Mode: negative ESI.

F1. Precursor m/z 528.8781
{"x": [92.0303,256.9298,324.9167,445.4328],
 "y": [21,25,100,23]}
Reads as inorganic or metal-containing ion. (p = 0.65). Observed at 54 s. Collision energy 30.

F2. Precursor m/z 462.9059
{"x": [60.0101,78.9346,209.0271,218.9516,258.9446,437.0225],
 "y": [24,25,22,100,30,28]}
Reads as inorganic or metal-containing ion. A better scan would help confirm this. (p = 0.78). Observed at 53 s. Collision energy 30.

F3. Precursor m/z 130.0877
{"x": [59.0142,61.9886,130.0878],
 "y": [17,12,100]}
Ion formula C6H12NO2-; adduct and structure open. A better scan would help confirm this. (p = 0.95). Observed at 59 s. Collision energy 30.
Peak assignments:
m/z 59.0142 C2H3O2- (C4H9N lost)
m/z 130.0878 C6H12NO2- (precursor)

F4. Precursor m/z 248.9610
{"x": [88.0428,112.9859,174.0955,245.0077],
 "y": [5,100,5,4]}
Reads as inorganic or metal-containing ion. (p = 0.65). Observed at 56 s. Collision energy 30.

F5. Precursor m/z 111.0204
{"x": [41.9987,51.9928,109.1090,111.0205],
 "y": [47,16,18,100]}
C4H3N2O2-; most likely C4H4N2O2 as [M-H]-. No structure assigned. (p = 0.84). Observed at 59 s. Collision energy 30.
Ranked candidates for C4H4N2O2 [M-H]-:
Uracil, O=c1cc[nH]c(=O)[nH]1 (0.43)
2-amino-3-hydroxy-4-iminocyclobut-2-en-1-one, N=c1c(O)c(N)c1=O (0.06)
something else (0.51)
Peak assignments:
m/z 41.9987 CNO- (C3H3NO lost)
m/z 111.0205 C4H3N2O2- (precursor)

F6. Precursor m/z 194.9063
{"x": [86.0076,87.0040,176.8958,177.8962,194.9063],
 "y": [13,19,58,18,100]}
Reads as inorganic or metal-containing ion. A better scan would help confirm this. (p = 0.78). Observed at 55 s. Collision energy 30.

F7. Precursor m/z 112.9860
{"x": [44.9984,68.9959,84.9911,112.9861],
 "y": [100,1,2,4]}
Tentative composition C2F3O2-. Some main peaks are unassigned, so the spectrum may be mixed. Observed at 59 s. Collision energy 30.

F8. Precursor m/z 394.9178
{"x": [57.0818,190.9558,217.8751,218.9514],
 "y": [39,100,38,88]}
Reads as inorganic or metal-containing ion. A better scan would help confirm this. (p = 0.78). Observed at 53 s. Collision energy 30.

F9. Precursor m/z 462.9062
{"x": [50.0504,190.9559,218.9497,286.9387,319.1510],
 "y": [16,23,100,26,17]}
Reads as inorganic or metal-containing ion. (p = 0.65). Observed at 57 s. Collision energy 30.

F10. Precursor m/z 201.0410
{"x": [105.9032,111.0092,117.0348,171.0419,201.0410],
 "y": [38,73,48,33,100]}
C8H9O6-; most likely C8H10O6 as [M-H]-. No structure assigned. Observed at 58 s. Collision energy 30.

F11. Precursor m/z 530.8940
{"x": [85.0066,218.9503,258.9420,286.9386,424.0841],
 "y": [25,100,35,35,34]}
Reads as inorganic or metal-containing ion. (p = 0.65). Observed at 58 s. Collision energy 30.

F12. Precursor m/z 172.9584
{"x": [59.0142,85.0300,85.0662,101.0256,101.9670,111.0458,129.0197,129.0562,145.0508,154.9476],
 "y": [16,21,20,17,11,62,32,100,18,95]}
Ion formula C2H5O5S2-; adduct and structure open. Another ion of the same compound would help confirm this. Some main peaks are unassigned, so the spectrum may be mixed. The spectrum may be mixed. Observed at 55 s. Collision energy 30.

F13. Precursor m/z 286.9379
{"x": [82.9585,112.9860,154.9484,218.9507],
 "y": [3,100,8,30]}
Reads as inorganic or metal-containing ion. A better scan would help confirm this. (p = 0.78). Observed at 54 s. Collision energy 30.

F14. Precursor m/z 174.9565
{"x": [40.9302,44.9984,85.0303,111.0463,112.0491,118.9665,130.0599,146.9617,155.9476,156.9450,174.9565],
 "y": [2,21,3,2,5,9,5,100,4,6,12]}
Reads as inorganic or metal-containing ion. A better scan would help confirm this. (p = 0.78). Observed at 56 s. Collision energy 30.

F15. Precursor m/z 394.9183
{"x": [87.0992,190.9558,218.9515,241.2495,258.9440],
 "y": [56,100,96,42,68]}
Reads as inorganic or metal-containing ion. (p = 0.65). Observed at 58 s. Collision energy 30.

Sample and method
Acquired on: Thermo Orbitrap Exploris 120
This injection: material: sterilized milk culture; group: thermophile; strain: isolate GR1; treatment: thermophilic isolate inoculated, 55 C for 48 hours; method: negative ion mode; chromatography: Reversed phase; ACQUITY UPLC HSS T3 (150 x 2.1mm,1.8um)
Title: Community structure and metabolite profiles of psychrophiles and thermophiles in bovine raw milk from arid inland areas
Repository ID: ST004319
